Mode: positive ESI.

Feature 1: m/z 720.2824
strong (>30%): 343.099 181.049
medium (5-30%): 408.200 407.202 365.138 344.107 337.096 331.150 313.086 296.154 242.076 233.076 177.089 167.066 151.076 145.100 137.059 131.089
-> Best ion formula, uncertain: C35H46NO15+. This scan alone may not settle the call. Confidence 0.72. tR 207 s.
Peak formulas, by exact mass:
137.059: C8H9O2+
145.100: C11H13+
151.076: C9H11O2+
177.089: C11H13O2+
181.049: C9H9O4+
313.086: C21H13O3+
343.099: C15H19O9+
407.202: C22H31O7+
408.200: C21H30NO7+

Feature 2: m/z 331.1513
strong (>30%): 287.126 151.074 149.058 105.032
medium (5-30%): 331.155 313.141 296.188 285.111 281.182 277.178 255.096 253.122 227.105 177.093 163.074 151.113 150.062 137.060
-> Best ion formula, uncertain: C19H23O5+. This scan alone may not settle the call. Confidence 0.73. tR 200 s.
Peak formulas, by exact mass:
105.032: C7H5O+
137.060: C8H9O2+
149.058: C9H9O2+
151.074: C9H11O2+
151.113: C10H15O+
163.074: C10H11O2+
227.105: C15H15O2+
253.122: C17H17O2+ (loss of C2H6O3)
285.111: C17H17O4+ (loss of C2H6O)
287.126: C17H19O4+ (loss of C2H4O)
313.141: C19H21O4+ (loss of H2O)
331.155: precursor

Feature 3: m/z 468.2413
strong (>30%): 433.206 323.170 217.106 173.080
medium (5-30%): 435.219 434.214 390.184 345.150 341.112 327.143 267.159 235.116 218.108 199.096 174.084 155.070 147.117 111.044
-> C20H38NO11+; most likely C20H34O11 as [M+NH4]+. No structure assigned. Confidence 0.90. tR 206 s.
Ranked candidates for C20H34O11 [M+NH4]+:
O=C(O)CCCCC(=O)OCCOCCOCCOCCOC(=O)CCCCC(=O)O (7%)
O=C(CCCCC(=O)OCCOCCOC(=O)CCCCC(=O)OCCO)OCCO (in silico) (5%)
something else (88%)
Peak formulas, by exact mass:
111.044: C6H7O2+
147.117: C11H15+
155.070: C8H11O3+
173.080: C8H13O4+
199.096: C10H15O4+
217.106: C10H17O5+
235.116: C10H19O6+
323.170: C14H27O8+
433.206: C20H33O10+ (loss of H2O + NH3)

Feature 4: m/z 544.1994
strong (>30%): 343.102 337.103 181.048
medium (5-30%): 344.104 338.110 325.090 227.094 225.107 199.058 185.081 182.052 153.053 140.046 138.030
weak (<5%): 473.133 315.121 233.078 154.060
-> Tentatively COc1cc(C(=O)OCC2OC(Oc3cc(OC)c(OC)c(OC)c3)C(O)C(O)C2O)cc(OC)c1O or a related isomer (C24H30O13, [M+NH4]+). Likely class: Tannins. Confidence 0.52. tR 193 s.
Ranked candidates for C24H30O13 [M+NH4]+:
COc1cc(C(=O)OCC2OC(Oc3cc(OC)c(OC)c(OC)c3)C(O)C(O)C2O)cc(OC)c1O (20%)
COc1cc(C(=O)OCC2OC(Oc3c(OC)cc(CO)cc3OC)C(O)C(O)C2O)cc(OC)c1O (in silico) (6%)
something else (74%)
Peak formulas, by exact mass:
153.053: C8H9O3+
181.048: C9H9O4+
185.081: C9H13O4+
199.058: C9H11O5+
233.078: C13H13O4+
315.121: C18H19O5+
325.090: C15H17O8+
343.102: C15H19O9+

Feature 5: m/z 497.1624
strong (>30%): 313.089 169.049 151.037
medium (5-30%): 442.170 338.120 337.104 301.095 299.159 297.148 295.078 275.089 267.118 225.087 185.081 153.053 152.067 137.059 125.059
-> Best ion formula, uncertain: C23H29O12+. Confidence 0.59. tR 196 s.
Ranked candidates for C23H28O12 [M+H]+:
COc1cc(C(=O)OCC2OC(Oc3cc(OC)c(OC)c(OC)c3)C(O)C(O)C2O)ccc1O (15%)
something else (85%)
Peak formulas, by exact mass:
125.059: C7H9O2+
137.059: C8H9O2+
151.037: C8H7O3+
153.053: C8H9O3+
169.049: C8H9O4+
185.081: C9H13O4+
225.087: C15H13O2+
267.118: C21H15+
275.089: C15H15O5+
295.078: C14H15O7+
297.148: C19H21O3+
299.159: C19H23O3+
313.089: C14H17O8+
337.104: C20H17O5+

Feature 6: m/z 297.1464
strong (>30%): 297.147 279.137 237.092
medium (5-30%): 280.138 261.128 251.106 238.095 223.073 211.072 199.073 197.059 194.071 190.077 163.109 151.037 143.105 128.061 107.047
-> Best ion formula, uncertain: C19H21O3+. Confidence 0.59. tR 195 s.
Peak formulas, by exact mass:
107.047: C7H7O+
143.105: C8H15O2+
151.037: C8H7O3+
163.109: C11H15O+
197.059: C13H9O2+
199.073: C13H11O2+ (loss of C6H10O)
211.072: C14H11O2+ (loss of C5H10O)
223.073: C15H11O2+ (loss of C4H10O)
237.092: C16H13O2+ (loss of C3H8O)
251.106: C17H15O2+ (loss of C2H6O)
261.128: C19H17O+ (loss of 2 H2O)
279.137: C19H19O2+ (loss of H2O)
297.147: precursor

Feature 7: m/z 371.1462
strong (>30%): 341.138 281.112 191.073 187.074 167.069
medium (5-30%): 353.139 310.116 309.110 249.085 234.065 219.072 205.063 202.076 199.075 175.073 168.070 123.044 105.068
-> Best ion formula, uncertain: C21H23O6+. This scan alone may not settle the call. Confidence 0.81. tR 199 s.
Ranked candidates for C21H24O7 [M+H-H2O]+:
Simulanol, COc1cc(C2Oc3c(OC)cc(C=CCO)cc3C2CO)cc(OC)c1O (14%)
something else (86%)
Peak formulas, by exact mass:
105.068: C8H9+
123.044: C7H7O2+
167.069: C9H11O3+
175.073: C11H11O2+
187.074: C12H11O2+
199.075: C13H11O2+
205.063: C15H9O+
309.110: C19H17O4+ (loss of C2H6O2)
341.138: C20H21O5+ (loss of CH2O)
353.139: C21H21O5+ (loss of H2O)

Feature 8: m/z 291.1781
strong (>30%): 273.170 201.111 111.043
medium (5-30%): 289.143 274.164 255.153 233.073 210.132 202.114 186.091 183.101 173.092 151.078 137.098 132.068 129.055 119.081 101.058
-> Best ion formula, uncertain: C14H27O6+. Another ion of the same compound would help confirm this. Confidence 0.57. tR 204 s.
Peak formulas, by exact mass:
101.058: C5H9O2+
111.043: C6H7O2+
129.055: C6H9O3+
201.111: C10H17O4+ (loss of C4H10O2)
273.170: C14H25O5+ (loss of H2O)

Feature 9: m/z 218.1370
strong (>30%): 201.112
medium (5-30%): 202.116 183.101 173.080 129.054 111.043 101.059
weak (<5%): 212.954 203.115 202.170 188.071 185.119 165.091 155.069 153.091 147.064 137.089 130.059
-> Best ion formula, uncertain: C10H20NO4+. Confidence 0.69. tR 206 s.
Peak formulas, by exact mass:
101.059: C5H9O2+
111.043: C6H7O2+
129.054: C6H9O3+ (loss of C4H11NO)
165.091: C10H13O2+ (loss of 2 H2O + NH3)
173.080: C8H13O4+ (loss of C2H7N)
183.101: C10H15O3+ (loss of H2O + NH3)
201.112: C10H17O4+ (loss of NH3)

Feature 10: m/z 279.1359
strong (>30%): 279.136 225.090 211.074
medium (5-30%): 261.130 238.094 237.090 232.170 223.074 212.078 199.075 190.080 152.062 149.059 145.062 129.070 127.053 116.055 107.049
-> Best ion formula, uncertain: C19H19O2+. May be an in-source fragment. Confidence 0.81. tR 202 s.
Peak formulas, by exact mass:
107.049: C7H7O+
127.053: C10H7+
129.070: C10H9+
149.059: C9H9O2+
199.075: C13H11O2+ (loss of C6H8)
211.074: C14H11O2+ (loss of C5H8)
223.074: C15H11O2+ (loss of C4H8)
225.090: C15H13O2+ (loss of C4H6)
237.090: C16H13O2+ (loss of C3H6)
279.136: precursor

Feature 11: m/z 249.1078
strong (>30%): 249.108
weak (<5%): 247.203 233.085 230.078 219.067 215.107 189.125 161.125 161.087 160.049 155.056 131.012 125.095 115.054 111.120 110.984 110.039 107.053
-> Composition C12H18NaO4+; not identified further. Another ion of the same compound would help confirm this. tR 217 s.

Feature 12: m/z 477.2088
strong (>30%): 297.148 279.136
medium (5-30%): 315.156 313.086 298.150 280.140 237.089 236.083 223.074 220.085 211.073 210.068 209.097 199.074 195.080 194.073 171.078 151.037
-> Best ion formula, uncertain: C25H33O9+. Confidence 0.59. tR 195 s.
Peak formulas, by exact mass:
151.037: C8H7O3+
171.078: C12H11O+
195.080: C14H11O+
199.074: C13H11O2+
209.097: C15H13O+
211.073: C14H11O2+
223.074: C15H11O2+
237.089: C16H13O2+
279.136: C19H19O2+
297.148: C19H21O3+
313.086: C14H17O8+
315.156: C19H23O4+

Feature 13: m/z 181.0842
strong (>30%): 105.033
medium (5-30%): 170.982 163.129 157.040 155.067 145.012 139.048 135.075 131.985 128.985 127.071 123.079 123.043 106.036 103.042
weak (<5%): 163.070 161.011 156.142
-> Best ion formula, uncertain: C10H13O3+. Confidence 0.57. tR 203 s.
Ranked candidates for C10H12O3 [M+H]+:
2-hydroxypropyl benzoate, CC(O)COC(=O)c1ccccc1 (38%)
something else (62%)
Peak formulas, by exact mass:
105.033: C7H5O+ (loss of C3H8O2)
123.043: C7H7O2+ (loss of C3H6O)
123.079: C8H11O+ (loss of C2H2O2)

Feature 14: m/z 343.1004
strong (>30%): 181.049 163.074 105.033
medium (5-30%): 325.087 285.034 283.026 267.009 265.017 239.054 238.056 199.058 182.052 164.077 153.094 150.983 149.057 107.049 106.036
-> C15H19O9+; most likely C15H20O10 as [M+H-H2O]+. No structure assigned. This scan alone may not settle the call. Confidence 0.74. tR 193 s.
Ranked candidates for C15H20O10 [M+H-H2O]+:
COc1cc(C(=O)OCC2OC(O)C(O)C(O)C2O)cc(OC)c1O (25%)
Benzoic acid + 1O, 2MeO, O-Hex, COc1cc(C(=O)OC2OC(CO)C(O)C(O)C2O)cc(OC)c1O (7%)
Glucosyringic acid, COc1cc(C(=O)O)cc(OC)c1OC1OC(CO)C(O)C(O)C1O (6%)
something else (62%)
Peak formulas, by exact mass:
105.033: C7H5O+
107.049: C7H7O+
163.074: C10H11O2+
181.049: C9H9O4+
199.058: C9H11O5+
239.054: C11H11O6+
325.087: C15H17O8+ (loss of H2O)

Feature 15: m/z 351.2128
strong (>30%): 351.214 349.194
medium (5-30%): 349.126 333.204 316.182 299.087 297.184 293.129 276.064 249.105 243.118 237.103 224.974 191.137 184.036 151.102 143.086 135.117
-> Best ion formula, uncertain: C20H31O5+. This scan alone may not settle the call. tR 201 s.

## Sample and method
Organism: Homo sapiens
Acquired on: maXis
Material: skin swab
Dataset: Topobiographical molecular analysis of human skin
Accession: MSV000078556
